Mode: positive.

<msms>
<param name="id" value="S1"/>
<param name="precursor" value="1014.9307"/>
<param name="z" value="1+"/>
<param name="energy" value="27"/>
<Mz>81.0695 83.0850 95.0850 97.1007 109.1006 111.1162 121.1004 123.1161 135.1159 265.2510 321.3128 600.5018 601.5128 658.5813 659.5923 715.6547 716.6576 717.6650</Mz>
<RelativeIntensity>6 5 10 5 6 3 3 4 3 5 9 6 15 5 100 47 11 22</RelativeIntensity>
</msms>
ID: Tentative composition C65H122NO6+. Observed at 969 s.

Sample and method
Organism: Helicoverpa armigera
Acquired on: Thermo Fusion Tribrid Orbitrap
This injection: material: whole larvae; medium: artificial diet; time: early response (0.5-6 h); treatment: artificial diet with rCanPI-7 protease inhibitor; method: positive mode; sample source: Early
Dataset: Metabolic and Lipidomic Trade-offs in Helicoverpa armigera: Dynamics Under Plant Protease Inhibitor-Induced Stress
